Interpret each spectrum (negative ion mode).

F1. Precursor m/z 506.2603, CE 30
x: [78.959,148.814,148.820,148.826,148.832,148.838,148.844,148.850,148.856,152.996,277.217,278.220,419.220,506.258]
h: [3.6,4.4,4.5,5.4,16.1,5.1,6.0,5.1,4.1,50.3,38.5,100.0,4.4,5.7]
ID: The ion is C24H42O9P-. The selected precursor is its M+1 isotope peak. Observed at 1.4 min.

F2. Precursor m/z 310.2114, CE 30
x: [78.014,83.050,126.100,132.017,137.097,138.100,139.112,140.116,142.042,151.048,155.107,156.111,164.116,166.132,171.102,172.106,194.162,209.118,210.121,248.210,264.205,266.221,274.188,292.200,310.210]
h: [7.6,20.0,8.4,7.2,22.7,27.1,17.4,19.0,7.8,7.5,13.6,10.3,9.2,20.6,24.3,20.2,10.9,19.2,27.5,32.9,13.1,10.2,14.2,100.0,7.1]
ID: The ion is C18H29O4-. The selected precursor is its M+1 isotope peak. Observed at 1.5 min.

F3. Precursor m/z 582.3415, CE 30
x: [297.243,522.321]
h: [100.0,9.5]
ion: ["C18H33O3-","C25H49NO8P- (C2H4O2 lost)"]
ID: Tentatively the lipid LPC 18:1;O (C26H52NO8P, [M+HCOO]-). (p = 0.66). Observed at 1.5 min.

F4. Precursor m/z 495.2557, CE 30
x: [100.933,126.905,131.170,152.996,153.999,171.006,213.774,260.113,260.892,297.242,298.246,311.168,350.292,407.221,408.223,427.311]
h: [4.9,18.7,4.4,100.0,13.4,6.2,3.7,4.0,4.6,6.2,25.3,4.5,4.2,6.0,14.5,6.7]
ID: The ion is C22H41NO9P-. Class: Glycerophospholipids. The selected precursor is its M+1 isotope peak. (p = 0.98). Observed at 1.6 min.

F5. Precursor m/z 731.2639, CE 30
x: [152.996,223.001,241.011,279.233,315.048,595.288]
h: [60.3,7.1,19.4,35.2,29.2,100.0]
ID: Tentative composition C31H47F3O14P-. Another ion of the same compound would help confirm this. (p = 0.85). Observed at 1.6 min.

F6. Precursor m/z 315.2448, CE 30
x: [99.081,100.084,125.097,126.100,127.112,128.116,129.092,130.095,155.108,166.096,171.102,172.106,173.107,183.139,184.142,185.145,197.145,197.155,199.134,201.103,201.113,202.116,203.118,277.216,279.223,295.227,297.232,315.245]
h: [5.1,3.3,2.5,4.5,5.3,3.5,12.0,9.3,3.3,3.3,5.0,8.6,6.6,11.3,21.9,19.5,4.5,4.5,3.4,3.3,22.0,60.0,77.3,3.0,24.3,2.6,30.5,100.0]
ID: Tentative composition C18H33O4-. The selected precursor is its M+2 isotope peak. Observed at 1.4 min.

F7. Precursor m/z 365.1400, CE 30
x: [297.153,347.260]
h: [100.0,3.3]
ion: ["C16H25O3S- (CHNaO2 lost)",null]
ID: Ion C17H26NaO5S-, likely [M-H+HCOONa]- of C16H26O3S; structure open. Another ion of the same compound would help confirm this. (p = 0.73). Observed at 1.4 min.

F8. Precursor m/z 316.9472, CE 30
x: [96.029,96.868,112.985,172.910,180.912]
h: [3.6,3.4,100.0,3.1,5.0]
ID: Reads as inorganic or metal-containing ion. (p = 0.65). Observed at 1.6 min.

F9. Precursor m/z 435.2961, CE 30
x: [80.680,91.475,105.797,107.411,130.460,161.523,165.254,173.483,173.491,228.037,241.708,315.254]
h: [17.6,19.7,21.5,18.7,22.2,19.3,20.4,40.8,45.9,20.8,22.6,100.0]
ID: Tentative composition C22H43O8-. A better scan would help confirm this. Some main peaks are unassigned, so the spectrum may be mixed. Observed at 1.5 min.

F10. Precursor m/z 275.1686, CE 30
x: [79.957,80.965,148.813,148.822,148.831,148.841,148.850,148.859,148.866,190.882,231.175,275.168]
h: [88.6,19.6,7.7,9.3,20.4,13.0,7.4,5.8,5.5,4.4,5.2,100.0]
ion: [null,"HO3S-",null,null,null,null,null,null,null,null,null,"precursor"]
ID: Tentatively tetradec-1-ene-1-sulfonic acid, CCCCCCCCCCCCC=CS(=O)(=O)O or a related isomer (C14H28O3S, [M-H]-). Class: Organic sulfonic acids and derivatives. A better scan would help confirm this. (p = 0.51). Observed at 1.5 min.
Structure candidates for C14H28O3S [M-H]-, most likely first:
  tetradec-1-ene-1-sulfonic acid, CCCCCCCCCCCCC=CS(=O)(=O)O: 0.40
  none of these: 0.60

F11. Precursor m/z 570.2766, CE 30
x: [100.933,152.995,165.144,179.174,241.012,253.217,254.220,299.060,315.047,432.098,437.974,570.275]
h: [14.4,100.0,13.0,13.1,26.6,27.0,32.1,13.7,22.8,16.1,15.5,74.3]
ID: The ion is C25H46O12P-. Class: Glycerophospholipids. The selected precursor is its M+1 isotope peak. (p = 0.91). Observed at 1.6 min.

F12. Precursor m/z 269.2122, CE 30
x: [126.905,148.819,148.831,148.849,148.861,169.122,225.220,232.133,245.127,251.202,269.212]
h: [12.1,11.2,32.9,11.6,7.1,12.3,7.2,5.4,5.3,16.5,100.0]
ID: Reads as inorganic or metal-containing ion. (p = 0.80). Observed at 1.6 min.

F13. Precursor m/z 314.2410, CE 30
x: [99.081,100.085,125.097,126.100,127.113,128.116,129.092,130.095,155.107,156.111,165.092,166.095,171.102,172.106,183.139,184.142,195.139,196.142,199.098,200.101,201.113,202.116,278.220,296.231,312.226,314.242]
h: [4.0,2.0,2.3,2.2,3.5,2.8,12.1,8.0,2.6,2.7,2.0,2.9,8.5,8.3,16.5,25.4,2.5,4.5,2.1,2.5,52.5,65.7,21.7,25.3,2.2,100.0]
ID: The ion is C18H33O4-. The selected precursor is its M+1 isotope peak. Observed at 1.4 min.

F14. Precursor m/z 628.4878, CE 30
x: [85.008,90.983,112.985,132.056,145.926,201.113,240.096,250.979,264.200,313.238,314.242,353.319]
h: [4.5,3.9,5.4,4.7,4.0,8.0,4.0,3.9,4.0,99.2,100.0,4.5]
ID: The ion is C36H67O8-. The selected precursor is its M+1 isotope peak. Observed at 1.5 min.

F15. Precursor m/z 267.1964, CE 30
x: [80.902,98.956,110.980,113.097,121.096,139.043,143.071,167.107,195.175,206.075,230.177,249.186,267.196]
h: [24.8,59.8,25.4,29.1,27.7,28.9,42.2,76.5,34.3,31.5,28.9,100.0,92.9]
ion: [null,null,null,"C7H13O-",null,null,"C7H11O3-","C10H15O2-","C13H23O- (C3H4O2 lost)",null,null,"C16H25O2- (H2O lost)","precursor"]
ID: Tentatively the lipid FA 16:2;O (C16H28O3, [M-H]-). A better scan would help confirm this. (p = 0.63). Observed at 1.5 min.

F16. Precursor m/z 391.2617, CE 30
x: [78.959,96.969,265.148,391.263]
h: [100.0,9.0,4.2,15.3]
ion: ["O3P-","H2O4P-",null,"precursor"]
ID: Tentative composition C20H40O5P-. (p = 0.75). Observed at 1.4 min.
Structure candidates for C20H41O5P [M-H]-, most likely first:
  (5-pentadecyloxolan-2-yl)methyl dihydrogen phosphate, CCCCCCCCCCCCCCCC1CCC(COP(=O)(O)O)O1: 0.14
  2-[(Z)-octadec-9-enoxy]ethyl dihydrogen phosphate, CCCCCCCCC=CCCCCCCCCOCCOP(=O)(O)O: 0.06
  CCCCCCCCCCCCCC=CC(O)C(C)(C)COP(=O)(O)O: 0.04
  none of these: 0.76

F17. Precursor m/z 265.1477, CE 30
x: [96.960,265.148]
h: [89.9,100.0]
ion: ["HO4S-","precursor"]
ID: Tentatively Dodecyl sulfate, CCCCCCCCCCCCOS(=O)(=O)O or a related isomer (C12H26O4S, [M-H]-). Class: Organic sulfuric acids and derivatives. (p = 0.52). Observed at 1.5 min.
Structure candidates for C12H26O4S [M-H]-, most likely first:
  Dodecyl sulfate, CCCCCCCCCCCCOS(=O)(=O)O: 0.52
  dodecan-5-yl hydrogen sulfate, CCCCCCCC(CCCC)OS(=O)(=O)O: 0.03
  none of these: 0.45

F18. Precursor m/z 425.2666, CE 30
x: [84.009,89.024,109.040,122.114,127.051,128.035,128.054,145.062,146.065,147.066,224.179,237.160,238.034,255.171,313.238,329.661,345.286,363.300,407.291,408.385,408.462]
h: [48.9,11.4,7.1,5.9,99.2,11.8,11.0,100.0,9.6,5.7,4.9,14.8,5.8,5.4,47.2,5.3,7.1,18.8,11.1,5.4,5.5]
ion: ["C3H2NO2-","C3H5O3-","C5H5N2O-",null,"C5H7N2O2-","C5H6NO3-",null,"C5H9N2O3-",null,null,null,"C13H21N2O2-",null,"C13H23N2O3-","C18H33O4-",null,null,null,null,null,null]
ID: Tentative composition C22H37N2O6-. (p = 0.51) The spectrum may be mixed. Observed at 1.4 min.

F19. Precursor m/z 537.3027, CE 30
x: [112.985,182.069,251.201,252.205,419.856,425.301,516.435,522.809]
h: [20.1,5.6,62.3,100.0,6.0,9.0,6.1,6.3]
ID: The ion is C25H47NO9P-. The selected precursor is its M+1 isotope peak. Observed at 1.6 min.

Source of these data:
Species: Helicoverpa armigera
Mass spectrometer: Thermo Fusion Tribrid Orbitrap
Material: whole larvae
Medium: artificial diet
Method: negative mode
Treatment: artificial diet (control)
Time: early response (0.5-6 h)
Sample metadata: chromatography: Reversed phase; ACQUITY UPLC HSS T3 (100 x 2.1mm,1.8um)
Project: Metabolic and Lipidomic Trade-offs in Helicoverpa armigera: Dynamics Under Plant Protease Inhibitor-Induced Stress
